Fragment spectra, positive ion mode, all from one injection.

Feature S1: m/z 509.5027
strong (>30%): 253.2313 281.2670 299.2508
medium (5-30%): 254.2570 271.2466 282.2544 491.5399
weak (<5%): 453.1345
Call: The ion is C32H65N2O2+. A better scan would help confirm this. Some main peaks are unassigned, so the spectrum may be mixed. tR 3215 s.

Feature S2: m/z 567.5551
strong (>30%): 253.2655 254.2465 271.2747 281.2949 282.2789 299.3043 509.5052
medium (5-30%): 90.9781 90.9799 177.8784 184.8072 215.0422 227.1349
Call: Ranked ion formulas (unconfirmed): C34H71N4O2+ (score 0.27, explains 62%). tR 3217 s.

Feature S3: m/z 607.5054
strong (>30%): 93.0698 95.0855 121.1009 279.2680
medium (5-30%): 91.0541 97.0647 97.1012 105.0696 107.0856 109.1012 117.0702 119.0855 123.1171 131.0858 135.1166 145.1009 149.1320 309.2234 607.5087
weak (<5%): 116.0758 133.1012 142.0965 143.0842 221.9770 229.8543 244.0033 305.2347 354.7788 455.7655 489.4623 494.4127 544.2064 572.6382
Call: Tentative composition C41H67O3+. tR 3241 s.

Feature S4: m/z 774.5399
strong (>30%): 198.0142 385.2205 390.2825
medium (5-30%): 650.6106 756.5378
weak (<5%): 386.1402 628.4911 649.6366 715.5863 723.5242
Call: Tentative composition C45H77NO7P+. tR 3252 s.

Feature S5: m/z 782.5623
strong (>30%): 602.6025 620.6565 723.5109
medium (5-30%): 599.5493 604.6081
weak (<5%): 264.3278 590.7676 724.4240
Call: The ion is C42H82NNaO8P+. A better scan would help confirm this. tR 3275 s.

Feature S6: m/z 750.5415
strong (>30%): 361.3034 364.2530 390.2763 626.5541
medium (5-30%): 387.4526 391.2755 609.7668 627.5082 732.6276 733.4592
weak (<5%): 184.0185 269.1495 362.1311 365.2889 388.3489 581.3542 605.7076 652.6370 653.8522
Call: Tentative composition C43H77NO7P+. Class: Glycerophospholipids. tR 3297 s.

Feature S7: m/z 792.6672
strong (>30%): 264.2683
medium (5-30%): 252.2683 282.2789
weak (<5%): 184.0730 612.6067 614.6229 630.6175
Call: A weak lead: HexCer 42:2;O2, C48H91NO8, [M+H-H2O]+. tR 3300 s.

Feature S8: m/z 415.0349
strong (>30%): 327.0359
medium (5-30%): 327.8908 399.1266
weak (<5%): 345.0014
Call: Likely inorganic or metal-containing ion. A better scan would help confirm this. tR 3311 s.

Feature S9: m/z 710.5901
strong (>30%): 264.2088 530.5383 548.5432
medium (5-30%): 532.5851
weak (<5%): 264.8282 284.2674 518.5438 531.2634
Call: Tentative composition C42H80NO7+. A better scan would help confirm this. tR 3320 s.

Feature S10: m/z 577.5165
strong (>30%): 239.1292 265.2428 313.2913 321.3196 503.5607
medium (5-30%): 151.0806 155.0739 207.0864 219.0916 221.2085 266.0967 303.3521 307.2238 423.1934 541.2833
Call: The ion is C37H69O4+. A better scan would help confirm this. tR 3321 s.

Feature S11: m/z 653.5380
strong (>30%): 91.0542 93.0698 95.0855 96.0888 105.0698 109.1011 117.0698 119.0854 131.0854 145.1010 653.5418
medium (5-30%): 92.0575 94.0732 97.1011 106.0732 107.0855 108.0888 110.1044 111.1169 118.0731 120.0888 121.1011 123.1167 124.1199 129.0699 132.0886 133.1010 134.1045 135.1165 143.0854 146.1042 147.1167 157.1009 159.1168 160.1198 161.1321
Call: By mass alone: 95.0855 C7H11+, 93.0698 C7H9+, 91.0542 C7H7+. Commonly read as 91.0542 (benzyl or tropylium), though other structures fit. tR 3338 s.

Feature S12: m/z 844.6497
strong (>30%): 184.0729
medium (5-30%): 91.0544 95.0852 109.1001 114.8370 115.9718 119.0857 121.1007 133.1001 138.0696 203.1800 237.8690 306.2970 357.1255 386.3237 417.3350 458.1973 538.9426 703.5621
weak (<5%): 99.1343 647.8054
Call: By mass alone: 121.1007 C9H13+, 119.0857 C9H11+, 95.0852 C7H11+. tR 3354 s.

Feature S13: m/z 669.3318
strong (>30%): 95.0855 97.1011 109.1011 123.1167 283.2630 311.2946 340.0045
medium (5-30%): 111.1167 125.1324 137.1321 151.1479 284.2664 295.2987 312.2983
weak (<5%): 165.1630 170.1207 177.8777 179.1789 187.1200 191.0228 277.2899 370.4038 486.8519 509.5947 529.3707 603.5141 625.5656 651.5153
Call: By mass alone: 109.1011 C8H13+, 97.1011 C7H13+, 95.0855 C7H11+. tR 3358 s.

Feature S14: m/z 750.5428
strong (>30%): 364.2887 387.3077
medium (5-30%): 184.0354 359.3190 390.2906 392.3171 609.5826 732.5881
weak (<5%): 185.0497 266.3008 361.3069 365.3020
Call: Tentative composition C43H77NO7P+. A better scan would help confirm this. tR 3359 s.

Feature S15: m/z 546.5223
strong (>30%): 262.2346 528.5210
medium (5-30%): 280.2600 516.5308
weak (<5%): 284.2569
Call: Tentative composition C36H68NO2+. Some main peaks are unassigned, so the spectrum may be mixed. tR 3367 s.

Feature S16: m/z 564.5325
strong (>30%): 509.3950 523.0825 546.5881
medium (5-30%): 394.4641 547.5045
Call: The ion is C36H70NO3+. A better scan would help confirm this. tR 3368 s.

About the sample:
Sample origin: Mus musculus
Mass spectrometer: LTQ Orbitrap Velos
Sample: extract: MPLEx chloroform/methanol, lipid phase; material: brain cortex; strain: C57BL/6J; time: 1 days; method: LC-MS/MS lipidomics, positive mode, C18 150 mm; treatment: wild-type West Nile virus
Dataset: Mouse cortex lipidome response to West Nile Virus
